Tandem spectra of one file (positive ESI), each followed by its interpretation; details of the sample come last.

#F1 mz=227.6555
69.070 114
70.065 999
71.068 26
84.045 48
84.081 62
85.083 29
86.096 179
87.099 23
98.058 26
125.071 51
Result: No confident formula. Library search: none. Eluted at 4.5 min.

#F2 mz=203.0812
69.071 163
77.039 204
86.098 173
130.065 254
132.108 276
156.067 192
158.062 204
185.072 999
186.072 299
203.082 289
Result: Tentatively Vasicinone, O=c1c2ccccc2nc2n1CCC2O (C11H10N2O2, [M+H]+). Eluted at 4.6 min.

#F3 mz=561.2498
70.065 999 C4H8N+
71.067 156
102.053 122
127.088 134
131.082 196 C5H11N2O2+
159.077 136 C6H11N2O3+
199.107 124 C9H15N2O3+
216.097 317 C6H12N6O3+•
217.119 867
272.159 164 C10H20N6O3+•
Result: C22H37N6O11+; most likely C22H36N6O11 as [M+H]+. No structure assigned. A better scan would help confirm this. (p = 0.77). Eluted at 4.3 min.

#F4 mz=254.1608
70.065 328 C4H8N+
98.060 102 C5H8NO+
122.097 49 C8H12N+
125.071 101 C6H9N2O+
154.074 40
167.118 133 C9H15N2O+ loss of C2H5N3O
194.129 30
195.113 999 C10H15N2O2+ loss of CH5N3
196.117 94
254.162 193 C11H20N5O2+ precursor
Result: [M+H]+ of C11H19N5O2; a weak lead is Verpacamide A, NC(N)=NCCCC1NC(=O)C2CCCN2C1=O or something close to it. Class: Carboxylic acids and derivatives. (p = 0.52). Eluted at 4.7 min.
Structure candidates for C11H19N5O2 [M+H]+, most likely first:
52% Verpacamide A, NC(N)=NCCCC1NC(=O)C2CCCN2C1=O
48% other

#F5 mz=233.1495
56.049 53 C3H6N+
57.032 69
72.081 52 C4H10N+
74.060 999 C3H8NO+
84.080 75 C5H10N+
86.097 149 C5H12N+
101.073 57
130.049 56 C5H8NO3+
132.103 101 C6H14NO2+
187.145 105 C9H19N2O2+ loss of CH2O2
Result: C10H21N2O4+; most likely C10H20N2O4 as [M+H]+. No structure assigned. Class: Carboxylic acids and derivatives. (p = 0.92). Eluted at 4.7 min.
Structure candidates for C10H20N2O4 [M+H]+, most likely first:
30% Threonylleucine, CC(C)CC(NC(=O)C(N)C(C)O)C(=O)O
10% Thr-Ile, CCC(C)C(NC(=O)C(N)C(C)O)C(=O)O
60% other

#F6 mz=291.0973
84.081 236 C5H10N+
86.096 999
100.039 201 C4H6NO2+
130.064 460 C9H8N+
132.044 375 C8H6NO+
143.119 580
146.062 347
158.061 321 C10H8NO+
160.076 710 C10H10NO+
199.088 303 C12H11N2O+ loss of C2H4O4
Result: Ion formula probably C14H15N2O5+. (p = 0.60). Eluted at 4.6 min.

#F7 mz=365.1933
70.064 161
72.079 138
83.059 313
84.044 299 C4H6NO+
93.045 230 C5H5N2+
110.072 963 C5H8N3+
166.060 159
176.081 171 C7H8N6+•
221.103 524 C10H13N4O2+
249.098 999 C11H13N4O3+
Result: C16H25N6O4+; most likely C16H24N6O4 as [M+H]+. No structure assigned. (p = 0.82). Eluted at 4.7 min.
Structure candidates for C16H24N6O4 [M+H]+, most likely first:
20% CC(C)C(NC(=O)C(Cc1cnc[nH]1)NC(=O)C1CCC(=O)N1)C(N)=O
4% CCCC(NC(=O)C(Cc1cnc[nH]1)NC(=O)C1CCC(=O)N1)C(N)=O
3% NC(O)C1CCCN1C(=O)C(Cc1cnc[nH]1)NC(=O)C1CCC(=O)N1
73% other

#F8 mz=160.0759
77.037 24
103.055 23 C8H7+ loss of C2H3NO
115.055 59 C9H7+ loss of CH3NO
117.057 19
130.065 237 C9H8N+ loss of CH2O
131.072 34
132.081 137 C9H10N+ loss of CO
142.065 25 C10H8N+ loss of H2O
143.073 35 C10H9N+•
160.076 999 C10H10NO+ precursor
Result: Tentatively quinolin-4-ylmethanol, OCc1ccnc2ccccc12 (C10H9NO, [M+H]+). Class: Quinolines and derivatives. (p = 0.60). Eluted at 4.5 min.
Structure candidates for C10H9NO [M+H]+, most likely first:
60% quinolin-4-ylmethanol, OCc1ccnc2ccccc12
40% other

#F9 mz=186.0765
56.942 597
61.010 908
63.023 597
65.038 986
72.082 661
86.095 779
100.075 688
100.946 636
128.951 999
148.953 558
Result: Ion formula probably C8H12NO4+. A better scan would help confirm this. Some main peaks are unassigned, so the spectrum may be mixed. Eluted at 4.3 min.

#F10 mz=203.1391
70.065 135 C4H8N+
77.038 88 C6H5+
79.053 72
84.079 102
86.096 999 C5H12N+
120.081 140 C8H10N+ loss of CH9NO3
130.066 146
132.102 504 C6H14NO2+ loss of C3H5NO
138.966 78
185.072 577
Result: C9H19N2O3+; most likely C9H18N2O3 as [M+H]+. No structure assigned. Class: Carboxylic acids and derivatives. (p = 0.86). Eluted at 4.5 min.
Structure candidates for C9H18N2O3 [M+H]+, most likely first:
14% H-Beta-Ala-Leu-OH, CC(C)CC(NC(=O)CCN)C(=O)O
14% Ala-Leu, CC(C)CC(NC(=O)C(C)N)C(=O)O
9% Ala-Ile, CCC(C)C(NC(=O)C(C)N)C(=O)O
63% other

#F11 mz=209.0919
70.029 131 C3H4NO+
70.065 999 C4H8N+
84.066 122
86.095 366
98.060 110 C5H8NO+
110.071 348
154.086 113 C8H12NO2+ loss of C2HNO
164.057 158
166.958 107
181.095 116
Result: C10H13N2O3+; most likely C10H12N2O3 as [M+H]+. No structure assigned. (p = 0.72). Eluted at 4.6 min.

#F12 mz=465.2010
56.049 999 C3H6N+
70.065 520 C4H8N+
74.060 694 C3H8NO+
84.044 414 C4H6NO+
84.080 527 C5H10N+
120.048 559 C4H10NOS+
130.088 411
175.107 437 C7H15N2O3+
263.108 453
401.200 344
Result: C18H33N4O8S+; most likely C18H32N4O8S as [M+H]+. No structure assigned. Class: Polypeptides. A better scan would help confirm this. (p = 0.88). Eluted at 4.6 min.
Structure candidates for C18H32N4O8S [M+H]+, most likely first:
11% CC(O)C(N)C(=O)NC(C(=O)NC(CCS(C)=O)C(=O)N1CCCC1C(=O)O)C(C)O (in silico)
89% other

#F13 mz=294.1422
72.080 353
84.044 551 C4H6NO+
84.080 418 C5H10N+
97.028 585 C5H5O2+
112.051 334 C4H6N3O+
135.030 190
137.078 448
152.055 441
195.075 999 C7H12N2NaO3+ loss of C5H9NO
294.143 224 C12H21N3NaO4+ precursor
Result: Ion formula probably C12H21N3NaO4+. A better scan would help confirm this. (p = 0.81). Eluted at 4.4 min.
Structure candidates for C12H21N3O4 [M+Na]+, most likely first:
9% Val-Pro-Gly, CC(C)C(N)C(=O)N1CCCC1C(=O)NCC(=O)O
4% C=C(NC(=O)C(N)CC(C)C)C(=O)NC(C)C(=O)O (in silico)
87% other

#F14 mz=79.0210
46.994 49 CH3S+ loss of CH4O
48.974 23
61.010 140 C2H5S+ loss of H2O
62.018 45
62.989 31
63.997 999
79.021 508 C2H7OS+ precursor
Result: [M+H]+ of C2H6OS, probably Dimethyl sulfoxide, C[S+](C)[O-]. (p = 0.78). Eluted at 4.7 min.
Structure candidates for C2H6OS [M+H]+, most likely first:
78% Dimethyl sulfoxide, C[S+](C)[O-]
22% other

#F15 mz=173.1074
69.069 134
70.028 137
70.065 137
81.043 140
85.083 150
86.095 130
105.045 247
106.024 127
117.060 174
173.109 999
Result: Ion formula probably C11H13N2+. Eluted at 4.3 min.

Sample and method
Source: Pseudomonas aeruginosa
Mass spectrometer: timsTOF Pro
Preparation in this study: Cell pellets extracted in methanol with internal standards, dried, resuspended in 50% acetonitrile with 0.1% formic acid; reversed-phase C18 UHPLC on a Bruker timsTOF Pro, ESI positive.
Time: grown to OD600 about 2
Medium: LB medium
Method: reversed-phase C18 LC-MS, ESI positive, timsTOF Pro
Extract: methanol
Strain: isolate ESP058
Material: bacterial cell pellet
Study: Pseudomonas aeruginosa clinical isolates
